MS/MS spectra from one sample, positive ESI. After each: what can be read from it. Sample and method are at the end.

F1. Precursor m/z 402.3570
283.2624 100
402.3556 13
Best ion formula, uncertain: C23H48NO4+. A better scan would help confirm this. (p = 0.88). RT 411 s.
Possible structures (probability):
2-hexadecanoyloxyethyl-bis(2-hydroxyethyl)-methylazanium, CCCCCCCCCCCCCCCC(=O)OCC[N+](C)(CCO)CCO as [M]+ 12%
12-(oxan-2-yloxy)octadecanoic acid, CCCCCCC(CCCCCCCCCCC(=O)O)OC1CCCCO1 as [M+NH4]+ 3%
other 85%
Annotated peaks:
402.3556 C23H48NO4+ precursor
283.2624 C18H35O2+

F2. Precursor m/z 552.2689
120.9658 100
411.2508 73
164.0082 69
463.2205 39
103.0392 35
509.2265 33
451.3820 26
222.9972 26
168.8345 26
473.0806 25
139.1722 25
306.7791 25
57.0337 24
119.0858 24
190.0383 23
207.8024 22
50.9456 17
Likely formula C26H44NO8P ([M+Na]+, ion C26H44NNaO8P+). (p = 0.91). RT 413 s.
Possible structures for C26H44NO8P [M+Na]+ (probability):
CCCCCC=CCC=CCC=CCC=CCCCC(=O)OC(COC=O)COP(=O)(O)OCCN (in silico) 14%
CCCCCC=CCC=CCC=CCC=CCCCC(=O)OCC(COP(=O)(O)OCCN)OC=O (in silico) 6%
other 80%
Annotated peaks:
509.2265 C24H39NaO8P+ (C2H5N lost)
463.2205 C23H37NaO6P+ (C3H7NO2 lost)
222.9972 C4H9NaO7P+
164.0082 C2H8NNaO4P+
119.0858 C9H11+
103.0392 C4H7O3+
57.0337 C3H5O+

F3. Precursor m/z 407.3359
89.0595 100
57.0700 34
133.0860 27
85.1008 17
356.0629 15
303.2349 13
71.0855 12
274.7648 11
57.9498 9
[M+H]+ of C22H46O6; probably Laureth-5, CCCCCCCCCCCCOCCOCCOCCOCCOCCO or a near isomer. Likely class: Organooxygen compounds. (p = 0.87). RT 412 s.
Possible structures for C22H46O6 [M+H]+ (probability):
Laureth-5, CCCCCCCCCCCCOCCOCCOCCOCCOCCO 87%
other 13%
Annotated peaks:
85.1008 C6H13+
71.0855 C5H11+
57.0700 C4H9+

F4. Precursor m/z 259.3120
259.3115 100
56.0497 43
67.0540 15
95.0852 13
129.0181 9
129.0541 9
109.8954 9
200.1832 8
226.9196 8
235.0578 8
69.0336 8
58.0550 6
Fragments with one fitting formula: 56.0497 C3H6N+. No formula scored well. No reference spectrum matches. RT 407 s.

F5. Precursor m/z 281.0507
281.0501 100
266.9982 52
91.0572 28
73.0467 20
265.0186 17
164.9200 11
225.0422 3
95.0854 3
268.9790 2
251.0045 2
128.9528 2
Likely siloxane background ion. (p = 0.95). RT 414 s.

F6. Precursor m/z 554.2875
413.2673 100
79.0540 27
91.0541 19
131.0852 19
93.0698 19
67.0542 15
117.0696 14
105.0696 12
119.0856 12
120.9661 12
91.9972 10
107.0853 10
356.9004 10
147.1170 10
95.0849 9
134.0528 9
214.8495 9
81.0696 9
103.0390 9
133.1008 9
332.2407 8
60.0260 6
Losses from the precursor: C2H8NO4P to 413.2673. Fragments with one fitting formula: 147.1170 C11H15+, 133.1008 C10H13+, 131.0852 C10H11+, 119.0856 C9H11+, 117.0696 C9H9+, 107.0853 C8H11+, 105.0696 C8H9+, 103.0390 C4H7O3+, 95.0849 C7H11+, 93.0698 C7H9+, 91.0541 C7H7+, 81.0696 C6H9+, 79.0540 C6H7+, 67.0542 C5H7+. Possible markers: 91.0541 (benzyl or tropylium). No formula scored well. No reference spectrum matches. RT 406 s.

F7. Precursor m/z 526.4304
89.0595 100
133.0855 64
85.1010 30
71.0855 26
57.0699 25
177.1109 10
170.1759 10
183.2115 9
[M+NH4]+ of C27H56O8; a weak lead is CCCCCCCCCCCCCOCCOCCOCCOCCOCCOCCOCCO or something close to it. Likely class: Organooxygen compounds. (p = 0.70). RT 408 s.
Possible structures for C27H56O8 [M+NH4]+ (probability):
CCCCCCCCCCCCCOCCOCCOCCOCCOCCOCCOCCO 70%
CC(C)CCCCCCCCCCOCCOCCOCCOCCOCCOCCOCCO 4%
other 26%
Annotated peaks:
85.1010 C6H13+
71.0855 C5H11+
57.0699 C4H9+

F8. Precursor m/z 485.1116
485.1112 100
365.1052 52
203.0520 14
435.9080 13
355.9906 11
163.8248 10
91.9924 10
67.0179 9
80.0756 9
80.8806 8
Fragments with one fitting formula: 67.0179 C4H3O+. No formula scored well. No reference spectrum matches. RT 410 s.

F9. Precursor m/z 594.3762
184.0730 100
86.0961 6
A weak lead: PC 21:1;O, C29H56NO9P, [M+H]+. (p = 0.69). RT 413 s.
Annotated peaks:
184.0730 C5H15NO4P+
86.0961 C5H12N+

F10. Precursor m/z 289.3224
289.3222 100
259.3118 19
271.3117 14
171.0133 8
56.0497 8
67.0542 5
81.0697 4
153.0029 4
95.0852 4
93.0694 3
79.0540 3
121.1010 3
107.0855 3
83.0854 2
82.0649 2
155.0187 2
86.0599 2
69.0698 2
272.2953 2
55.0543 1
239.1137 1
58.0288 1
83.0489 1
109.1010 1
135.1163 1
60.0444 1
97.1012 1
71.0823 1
Losses from the precursor: H2O to 271.3117, CH2O to 259.3118. Fragments with one fitting formula: 86.0599 C4H8NO+, 83.0854 C6H11+, 83.0489 C5H7O+, 82.0649 C5H8N+, 81.0697 C6H9+, 79.0540 C6H7+, 69.0698 C5H9+, 67.0542 C5H7+, 60.0444 C2H6NO+, 58.0288 C2H4NO+, 56.0497 C3H6N+, 55.0543 C4H7+. No formula scored well. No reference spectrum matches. RT 410 s.

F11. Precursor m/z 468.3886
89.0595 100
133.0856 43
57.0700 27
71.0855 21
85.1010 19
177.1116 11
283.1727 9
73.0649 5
[M+NH4]+ of C24H50O7; a weak lead is Hexaethylene glycol monododecyl ether, CCCCCCCCCCCCOCCOCCOCCOCCOCCOCCO or something close to it. (p = 0.55). RT 407 s.
Possible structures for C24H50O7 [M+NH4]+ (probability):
Hexaethylene glycol monododecyl ether, CCCCCCCCCCCCOCCOCCOCCOCCOCCOCCO 55%
other 45%
Annotated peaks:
85.1010 C6H13+
73.0649 C4H9O+
71.0855 C5H11+
57.0700 C4H9+

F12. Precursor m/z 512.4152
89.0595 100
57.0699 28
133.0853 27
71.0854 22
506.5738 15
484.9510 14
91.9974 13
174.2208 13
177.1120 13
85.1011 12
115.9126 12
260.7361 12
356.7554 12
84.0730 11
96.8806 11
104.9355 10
[M+NH4]+ of C26H54O8; a weak lead is Dodecylheptaglycol, CCCCCCCCCCCCOCCOCCOCCOCCOCCOCCOCCO or something close to it. Likely class: Organooxygen compounds. (p = 0.52). RT 406 s.
Possible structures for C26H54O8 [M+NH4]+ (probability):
Dodecylheptaglycol, CCCCCCCCCCCCOCCOCCOCCOCCOCCOCCOCCO 48%
other 52%
Annotated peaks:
177.1120 C8H17O4+
133.0853 C6H13O3+
89.0595 C4H9O2+
85.1011 C6H13+
71.0854 C5H11+
57.0699 C4H9+

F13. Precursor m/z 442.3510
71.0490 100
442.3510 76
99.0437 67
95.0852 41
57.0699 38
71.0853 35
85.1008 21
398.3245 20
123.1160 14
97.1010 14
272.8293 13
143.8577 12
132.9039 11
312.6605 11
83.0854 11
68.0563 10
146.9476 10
Fragments with one fitting formula: 123.1160 C9H15+, 99.0437 C5H7O2+, 97.1010 C7H13+, 95.0852 C7H11+, 85.1008 C6H13+, 83.0854 C6H11+, 71.0853 C5H11+, 71.0490 C4H7O+, 57.0699 C4H9+. Ranked ion formulas (unconfirmed): C25H48NO5+ 0.46. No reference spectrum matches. RT 408 s.

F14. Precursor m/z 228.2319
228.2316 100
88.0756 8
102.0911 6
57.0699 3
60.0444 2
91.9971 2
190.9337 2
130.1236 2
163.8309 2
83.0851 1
[M+H]+ of C14H29NO; a weak lead is Tetradecanamide, CCCCCCCCCCCCCC(N)=O or something close to it. (p = 0.56). RT 414 s.
Possible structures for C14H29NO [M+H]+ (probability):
Tetradecanamide, CCCCCCCCCCCCCC(N)=O 56%
N-dodecylacetamide, CCCCCCCCCCCCNC(C)=O 9%
N-heptylheptanamide, CCCCCCCNC(=O)CCCCCC 4%
N-decylbutanamide, CCCCCCCCCCNC(=O)CCC 3%
other 28%
Annotated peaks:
228.2316 C14H30NO+ precursor
102.0911 C5H12NO+
88.0756 C4H10NO+
83.0851 C6H11+
60.0444 C2H6NO+
57.0699 C4H9+

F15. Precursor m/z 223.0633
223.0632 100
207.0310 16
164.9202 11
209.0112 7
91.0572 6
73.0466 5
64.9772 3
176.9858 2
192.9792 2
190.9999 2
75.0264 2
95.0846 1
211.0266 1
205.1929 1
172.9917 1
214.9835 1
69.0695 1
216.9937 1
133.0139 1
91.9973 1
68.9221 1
Likely siloxane background ion. (p = 0.95). RT 411 s.

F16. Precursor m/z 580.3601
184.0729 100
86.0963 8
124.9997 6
Likely formula C28H54NO9P ([M+H]+, ion C28H55NO9P+). Likely class: Glycerophospholipids. (p = 0.92). RT 413 s.
Annotated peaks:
184.0729 C5H15NO4P+
124.9997 C2H6O4P+
86.0963 C5H12N+

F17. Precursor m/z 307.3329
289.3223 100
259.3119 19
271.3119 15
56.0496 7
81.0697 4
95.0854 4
Losses from the precursor: H2O to 289.3223, 2 H2O to 271.3119. Fragments with one fitting formula: 56.0496 C3H6N+. No formula scored well. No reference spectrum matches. RT 411 s.

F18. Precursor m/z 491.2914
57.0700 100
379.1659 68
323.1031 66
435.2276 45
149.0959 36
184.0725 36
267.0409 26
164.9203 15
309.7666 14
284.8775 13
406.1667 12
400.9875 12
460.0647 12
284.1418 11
Losses from the precursor: C4H8 to 435.2276. Ranked ion formulas (unconfirmed): C28H44O5P+ 0.53. The first would be C28H43O5P as [M+H]+. Assuming C28H44O5P+: peaks explained: 435.2276 C24H36O5P+, 379.1659 C20H28O5P+, 323.1031 C16H20O5P+, 267.0409 C12H12O5P+, 149.0959 C10H13O+, 57.0700 C4H9+. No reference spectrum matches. RT 414 s.

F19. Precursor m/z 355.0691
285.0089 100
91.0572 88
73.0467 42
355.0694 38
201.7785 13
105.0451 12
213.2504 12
Likely siloxane background ion. (p = 0.95). RT 409 s.

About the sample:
Source: Homo sapiens
MS platform: Thermo Q Exactive Orbitrap
Material: lung cancer cells
Time: 24 hours
Genotype: wild type
Method: reversed phase C18, positive mode
Strain: A549
Sample: treatment: 10pc FBS and [U-13C6] glucose
Dataset: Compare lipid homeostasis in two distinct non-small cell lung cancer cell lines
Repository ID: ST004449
